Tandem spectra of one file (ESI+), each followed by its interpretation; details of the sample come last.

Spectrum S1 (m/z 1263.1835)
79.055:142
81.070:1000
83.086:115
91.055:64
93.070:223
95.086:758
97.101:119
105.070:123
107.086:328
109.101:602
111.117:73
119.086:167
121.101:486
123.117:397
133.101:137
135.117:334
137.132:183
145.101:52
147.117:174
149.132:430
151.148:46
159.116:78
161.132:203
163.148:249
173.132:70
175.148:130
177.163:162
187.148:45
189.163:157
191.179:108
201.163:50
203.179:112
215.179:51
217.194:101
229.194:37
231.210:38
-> Low-mass fragments fit 173.132 C13H17+, 163.148 C12H19+, 161.132 C12H17+, 159.116 C12H15+, 149.132 C11H17+, 147.117 C11H15+, 145.101 C11H13+, 137.132 C10H17+, 135.117 C10H15+, 133.101 C10H13+, 123.117 C9H15+, 121.101 C9H13+, 119.086 C9H11+, 111.117 C8H15+, 109.101 C8H13+, 107.086 C8H11+, 105.070 C8H9+, 97.101 C7H13+, 95.086 C7H11+, 93.070 C7H9+, 91.055 C7H7+, 83.086 C6H11+, 81.070 C6H9+, 79.055 C6H7+. Retention 18.1 min. Energy setting: 25.

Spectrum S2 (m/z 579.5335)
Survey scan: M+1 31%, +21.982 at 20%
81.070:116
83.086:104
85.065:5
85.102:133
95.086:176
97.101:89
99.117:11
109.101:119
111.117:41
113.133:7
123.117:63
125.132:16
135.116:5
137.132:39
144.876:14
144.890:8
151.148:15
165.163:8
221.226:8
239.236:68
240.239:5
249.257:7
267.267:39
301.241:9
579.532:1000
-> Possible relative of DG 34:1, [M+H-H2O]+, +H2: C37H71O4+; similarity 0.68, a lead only. Ranked ion formulas (unconfirmed): C37H71O4+ 0.90. If right, neutral C37H70O4, [M+H]+. If C37H71O4+: fragment formulas: 249.257 C18H33+, 239.236 C16H31O+, 221.226 C16H29+, 165.163 C12H21+, 151.148 C11H19+, 137.132 C10H17+, 125.132 C9H17+, 123.117 C9H15+, 111.117 C8H15+, 109.101 C8H13+, 99.117 C7H15+, 97.101 C7H13+, 95.086 C7H11+, 85.102 C6H13+, 83.086 C6H11+, 81.070 C6H9+. Retention 18.1 min. Energy setting: 25.

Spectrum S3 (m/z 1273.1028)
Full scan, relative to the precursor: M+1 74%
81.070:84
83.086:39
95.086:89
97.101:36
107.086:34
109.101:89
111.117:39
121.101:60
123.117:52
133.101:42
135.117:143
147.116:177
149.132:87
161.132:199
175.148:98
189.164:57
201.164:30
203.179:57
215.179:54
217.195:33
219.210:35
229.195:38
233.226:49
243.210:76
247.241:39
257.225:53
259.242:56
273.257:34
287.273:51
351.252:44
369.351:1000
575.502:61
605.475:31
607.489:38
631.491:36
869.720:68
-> Low-mass fragments fit 161.132 C12H17+, 149.132 C11H17+, 147.116 C11H15+, 135.117 C10H15+, 123.117 C9H15+, 121.101 C9H13+, 109.101 C8H13+, 95.086 C7H11+, 81.070 C6H9+. Retention 18.1 min. Energy setting: 25.

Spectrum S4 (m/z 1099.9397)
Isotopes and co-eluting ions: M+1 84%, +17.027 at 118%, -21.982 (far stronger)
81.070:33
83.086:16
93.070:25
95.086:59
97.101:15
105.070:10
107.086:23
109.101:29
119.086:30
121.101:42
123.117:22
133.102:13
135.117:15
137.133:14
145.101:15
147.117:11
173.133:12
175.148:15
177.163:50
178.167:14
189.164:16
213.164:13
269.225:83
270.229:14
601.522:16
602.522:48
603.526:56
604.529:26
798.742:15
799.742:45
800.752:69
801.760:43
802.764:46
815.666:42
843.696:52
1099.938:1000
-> Low-mass fragments fit 173.133 C13H17+, 147.117 C11H15+, 145.101 C11H13+, 137.133 C10H17+, 135.117 C10H15+, 133.102 C10H13+, 123.117 C9H15+, 121.101 C9H13+, 119.086 C9H11+, 109.101 C8H13+, 107.086 C8H11+, 105.070 C8H9+, 97.101 C7H13+, 95.086 C7H11+, 93.070 C7H9+, 83.086 C6H11+, 81.070 C6H9+. Retention 18.1 min. Energy setting: 25.

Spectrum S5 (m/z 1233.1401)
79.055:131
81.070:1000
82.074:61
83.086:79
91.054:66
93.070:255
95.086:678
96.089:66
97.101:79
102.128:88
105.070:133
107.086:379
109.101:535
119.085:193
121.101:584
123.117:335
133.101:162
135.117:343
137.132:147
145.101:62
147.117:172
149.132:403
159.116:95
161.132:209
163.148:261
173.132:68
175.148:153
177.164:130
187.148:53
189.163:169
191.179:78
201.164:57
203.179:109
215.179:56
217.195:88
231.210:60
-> Low-mass fragments fit 173.132 C13H17+, 163.148 C12H19+, 161.132 C12H17+, 149.132 C11H17+, 147.117 C11H15+, 145.101 C11H13+, 137.132 C10H17+, 135.117 C10H15+, 133.101 C10H13+, 123.117 C9H15+, 121.101 C9H13+, 119.085 C9H11+, 109.101 C8H13+, 107.086 C8H11+, 105.070 C8H9+, 102.128 C6H16N+, 97.101 C7H13+, 95.086 C7H11+, 93.070 C7H9+, 91.054 C7H7+, 83.086 C6H11+, 81.070 C6H9+, 79.055 C6H7+. Retention 18.1 min. Energy setting: 25.

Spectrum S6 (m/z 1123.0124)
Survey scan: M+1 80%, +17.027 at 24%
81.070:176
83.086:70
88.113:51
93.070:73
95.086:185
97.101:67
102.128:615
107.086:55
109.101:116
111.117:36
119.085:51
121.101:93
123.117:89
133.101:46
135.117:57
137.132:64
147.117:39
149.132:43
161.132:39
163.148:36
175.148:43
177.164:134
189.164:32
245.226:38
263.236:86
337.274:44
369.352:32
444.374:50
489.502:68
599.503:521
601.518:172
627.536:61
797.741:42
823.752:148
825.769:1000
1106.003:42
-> Tentative composition C73H134NO6+. What was isolated is the M+2 isotope of that ion. Retention 18.1 min. Energy setting: 25.

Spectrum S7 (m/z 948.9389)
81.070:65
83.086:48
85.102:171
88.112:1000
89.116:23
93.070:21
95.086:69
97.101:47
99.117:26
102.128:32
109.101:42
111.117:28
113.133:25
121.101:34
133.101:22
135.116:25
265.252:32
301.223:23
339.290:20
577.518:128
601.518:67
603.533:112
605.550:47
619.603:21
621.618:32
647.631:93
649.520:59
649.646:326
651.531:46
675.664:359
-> Low-mass fragments fit 95.086 C7H11+, 88.112 C5H14N+, 85.102 C6H13+, 81.070 C6H9+. The spectrum may be mixed. Retention 18.1 min. Energy setting: 25.

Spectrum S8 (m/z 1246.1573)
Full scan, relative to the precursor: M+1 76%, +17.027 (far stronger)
79.055:70 <C6H7+>
81.070:615 <C6H9+>
83.086:104 <C6H11+>
93.070:134 <C7H9+>
95.086:582 <C7H11+>
97.101:94 <C7H13+>
105.070:63 <C8H9+>
107.086:228 <C8H11+>
109.101:498 <C8H13+>
111.117:71 <C8H15+>
119.086:121 <C9H11+>
121.101:328 <C9H13+>
123.117:321 <C9H15+>
133.101:112 <C10H13+>
135.117:324 <C10H15+>
137.132:196 <C10H17+>
147.117:169 <C11H15+>
149.132:425 <C11H17+>
159.117:109 <C12H15+>
161.132:188 <C12H17+>
163.148:244 <C12H19+>
173.132:79 <C13H17+>
175.148:145 <C13H19+>
177.164:177 <C13H21+>
187.148:66 <C14H19+>
189.164:155 <C14H21+>
191.179:123 <C14H23+>
201.164:82 <C15H21+>
203.179:151 <C15H23+>
205.195:61 <C15H25+>
215.179:67 <C16H23+>
217.195:123 <C16H25+>
229.195:61 <C17H25+>
231.210:69
369.352:77 <C27H45+>
1246.159:1000 <C90H149O+ precursor>
-> Likely formula C90H148O ([M+H]+, ion C90H149O+). Retention 18.1 min. Energy setting: 25.
Chance of each structure for C90H148O [M+H]+: Dolichol-18, CC(C)=CCCC(C)=CCCC(C)=CCCC(C)=CCCC(C)=CCCC(C)=CCCC(C)=CCCC(C)=CCCC(C)=CCCC(C)=CCCC(C)=CCCC(C)=CCCC(C)=CCCC(C)=CCCC(C)=CCCC(C)=CCCC(C)=CCCC(C)CCO 47%; something else 53%

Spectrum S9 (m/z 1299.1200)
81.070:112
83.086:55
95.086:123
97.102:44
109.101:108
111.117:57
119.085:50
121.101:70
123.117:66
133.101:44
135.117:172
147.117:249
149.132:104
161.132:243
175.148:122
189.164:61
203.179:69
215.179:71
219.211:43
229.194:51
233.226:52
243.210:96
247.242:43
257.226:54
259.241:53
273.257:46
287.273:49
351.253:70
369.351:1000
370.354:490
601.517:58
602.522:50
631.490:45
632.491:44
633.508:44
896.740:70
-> Low-mass fragments fit 161.132 C12H17+, 149.132 C11H17+, 147.117 C11H15+, 135.117 C10H15+, 123.117 C9H15+, 121.101 C9H13+, 119.085 C9H11+, 111.117 C8H15+, 109.101 C8H13+, 95.086 C7H11+, 83.086 C6H11+, 81.070 C6H9+. Retention 18.1 min. Energy setting: 25.

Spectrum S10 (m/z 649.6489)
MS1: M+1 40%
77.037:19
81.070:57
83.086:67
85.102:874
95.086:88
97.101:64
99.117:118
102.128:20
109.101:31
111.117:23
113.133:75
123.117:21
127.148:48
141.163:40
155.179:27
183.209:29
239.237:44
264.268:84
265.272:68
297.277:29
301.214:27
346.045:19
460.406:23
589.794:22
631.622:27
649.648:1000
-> Ranked ion formulas (unconfirmed): C43H85O3+ 0.83. If right, neutral C43H84O3, [M+H]+. If C43H85O3+: assigned ions: 239.237 C16H31O+, 141.163 C10H21+, 127.148 C9H19+, 113.133 C8H17+, 99.117 C7H15+, 97.101 C7H13+, 95.086 C7H11+, 85.102 C6H13+, 83.086 C6H11+, 81.070 C6H9+. Retention 18.1 min. Energy setting: 25.

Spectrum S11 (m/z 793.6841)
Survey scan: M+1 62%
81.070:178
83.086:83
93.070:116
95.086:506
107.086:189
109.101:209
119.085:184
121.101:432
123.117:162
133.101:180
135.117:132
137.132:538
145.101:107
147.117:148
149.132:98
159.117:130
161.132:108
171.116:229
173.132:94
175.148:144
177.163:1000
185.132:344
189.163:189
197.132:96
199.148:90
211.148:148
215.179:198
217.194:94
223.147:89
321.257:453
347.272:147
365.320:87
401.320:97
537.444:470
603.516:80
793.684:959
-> Low-mass fragments fit 173.132 C13H17+, 171.116 C13H15+, 161.132 C12H17+, 159.117 C12H15+, 149.132 C11H17+, 147.117 C11H15+, 145.101 C11H13+, 137.132 C10H17+, 135.117 C10H15+, 133.101 C10H13+, 123.117 C9H15+, 121.101 C9H13+, 119.085 C9H11+, 109.101 C8H13+, 107.086 C8H11+, 95.086 C7H11+, 93.070 C7H9+, 83.086 C6H11+, 81.070 C6H9+. Retention 18.1 min. Energy setting: 25.

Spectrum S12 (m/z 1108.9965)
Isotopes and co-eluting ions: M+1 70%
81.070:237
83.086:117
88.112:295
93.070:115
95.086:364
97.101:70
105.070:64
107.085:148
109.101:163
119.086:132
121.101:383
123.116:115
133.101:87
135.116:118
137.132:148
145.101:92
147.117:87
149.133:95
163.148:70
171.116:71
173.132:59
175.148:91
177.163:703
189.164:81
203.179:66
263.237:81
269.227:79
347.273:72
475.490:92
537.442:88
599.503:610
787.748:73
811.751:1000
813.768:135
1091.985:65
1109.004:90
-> Low-mass fragments fit 173.132 C13H17+, 163.148 C12H19+, 149.133 C11H17+, 147.117 C11H15+, 145.101 C11H13+, 137.132 C10H17+, 135.116 C10H15+, 133.101 C10H13+, 121.101 C9H13+, 119.086 C9H11+, 109.101 C8H13+, 107.085 C8H11+, 105.070 C8H9+, 97.101 C7H13+, 95.086 C7H11+, 93.070 C7H9+, 88.112 C5H14N+, 83.086 C6H11+, 81.070 C6H9+. Retention 18.1 min. Energy setting: 25.

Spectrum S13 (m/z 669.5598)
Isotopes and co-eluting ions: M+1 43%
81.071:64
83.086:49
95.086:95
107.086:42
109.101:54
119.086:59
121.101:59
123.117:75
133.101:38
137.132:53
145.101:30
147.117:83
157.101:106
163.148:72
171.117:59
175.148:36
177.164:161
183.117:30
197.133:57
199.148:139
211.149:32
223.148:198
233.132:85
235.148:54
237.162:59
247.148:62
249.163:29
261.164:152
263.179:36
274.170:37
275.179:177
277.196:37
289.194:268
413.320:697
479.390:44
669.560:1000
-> Ranked ion formulas (unconfirmed): C47H73O2+ 0.80. If right, neutral C47H72O2, [M+H]+. If C47H73O2+: fragments: 479.390 C33H51O2+, 413.320 C31H41+, 289.194 C22H25+, 277.196 C21H25+, 275.179 C21H23+, 263.179 C20H23+, 261.164 C20H21+, 247.148 C19H19+, 235.148 C18H19+, 233.132 C18H17+, 223.148 C17H19+, 211.149 C16H19+, 199.148 C15H19+, 197.133 C15H17+, 183.117 C14H15+, 177.164 C13H21+, 175.148 C13H19+, 171.117 C13H15+, 163.148 C12H19+, 157.101 C12H13+, 147.117 C11H15+, 145.101 C11H13+, 137.132 C10H17+, 133.101 C10H13+, 123.117 C9H15+, 121.101 C9H13+, 119.086 C9H11+, 109.101 C8H13+, 107.086 C8H11+, 95.086 C7H11+, 83.086 C6H11+, 81.071 C6H9+. Retention 18.1 min. Energy setting: 25.

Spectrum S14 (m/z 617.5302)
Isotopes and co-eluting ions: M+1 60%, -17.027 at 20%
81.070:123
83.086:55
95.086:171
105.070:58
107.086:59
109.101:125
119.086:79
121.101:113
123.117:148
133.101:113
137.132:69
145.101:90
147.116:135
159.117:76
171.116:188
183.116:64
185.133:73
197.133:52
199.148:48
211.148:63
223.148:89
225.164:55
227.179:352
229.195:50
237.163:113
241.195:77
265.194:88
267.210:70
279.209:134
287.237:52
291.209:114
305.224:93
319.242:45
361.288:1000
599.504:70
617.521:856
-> Low-mass fragments fit 159.117 C12H15+, 147.116 C11H15+, 145.101 C11H13+, 137.132 C10H17+, 133.101 C10H13+, 123.117 C9H15+, 121.101 C9H13+, 119.086 C9H11+, 109.101 C8H13+, 107.086 C8H11+, 105.070 C8H9+, 95.086 C7H11+, 83.086 C6H11+, 81.070 C6H9+. Retention 18.1 min. Energy setting: 25.

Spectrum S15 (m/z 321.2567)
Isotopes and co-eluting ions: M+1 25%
81.070:35 <C6H9+>
95.086:34 <C7H11+>
109.101:14 <C8H13+>
119.086:15 <C9H11+>
121.101:16 <C9H13+>
123.117:20 <C9H15+>
131.086:11 <C10H11+>
133.101:17 <C10H13+>
137.132:57 <C10H17+>
144.919:10
145.101:25 <C11H13+>
147.117:26 <C11H15+>
159.116:22 <C12H15+>
161.132:15
171.116:20
173.133:11 <C13H17+>
183.116:22
185.132:61 <C14H17+>
187.147:15
197.132:51 <C15H17+>
199.148:24 <C15H19+>
201.163:10 <C15H21+>
209.132:13 <C16H17+>
211.148:33 <C16H19+>
213.164:16 <C16H21+>
223.148:17 <C17H19+ loss of C7H14>
225.163:33
237.163:23 <C18H21+ loss of C6H12>
239.179:17
251.178:31
265.195:31 <C20H25+ loss of C4H8>
279.211:9 <C21H27+ loss of C3H6>
301.230:24
306.233:43 <C23H30+•>
321.257:1000 <C24H33+ precursor>
-> Tentative composition C24H33+. The call may need more than this one scan. Retention 18.1 min. Energy setting: 25.
Chance of each structure for C24H36O2 [M+H-2H2O]+: CC12CCC(O)CC1=CC(O)C1C2CCC2(C)C(C3=CCCC3)CCC12 23%; CC#CC(C)(O)C1CCC2C3CC=C4CC(O)CCC4(C)C3CCC21C 5%; CC12CCC(C3=CCCC3)CC1=CC(O)C1C2CCC2(C)C(O)CCC12 5%; something else 67%

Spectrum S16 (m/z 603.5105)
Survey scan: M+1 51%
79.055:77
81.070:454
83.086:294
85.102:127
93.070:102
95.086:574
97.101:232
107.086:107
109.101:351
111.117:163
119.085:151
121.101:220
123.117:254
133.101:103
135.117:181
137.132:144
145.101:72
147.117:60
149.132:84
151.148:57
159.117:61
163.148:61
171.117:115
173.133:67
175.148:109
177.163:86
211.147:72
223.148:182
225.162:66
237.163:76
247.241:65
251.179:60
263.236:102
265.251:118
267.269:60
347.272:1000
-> Ranked ion formulas (unconfirmed): C40H68NaO2+ 0.30. Low-mass fragments fit 173.133 C13H17+, 171.117 C13H15+, 163.148 C12H19+, 159.117 C12H15+, 151.148 C11H19+, 149.132 C11H17+, 147.117 C11H15+, 137.132 C10H17+, 135.117 C10H15+, 133.101 C10H13+, 123.117 C9H15+, 121.101 C9H13+, 119.085 C9H11+, 111.117 C8H15+, 109.101 C8H13+, 107.086 C8H11+, 97.101 C7H13+, 95.086 C7H11+, 93.070 C7H9+, 85.102 C6H13+, 83.086 C6H11+, 81.070 C6H9+, 79.055 C6H7+. Retention 18.1 min. Energy setting: 25.

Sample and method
Source: Mus musculus
MS platform: Thermo Q Exactive Plus Orbitrap
This injection: material: liver; time: 3 h NAC; treatment: 24 h fasting then N-acetylcysteine; genotype: wild type; method: positive mode, reversed phase C18; chromatography: Reversed phase; ACQUITY UPLC CSH C18 (100 x 2.1mm,1.7um)
Dataset: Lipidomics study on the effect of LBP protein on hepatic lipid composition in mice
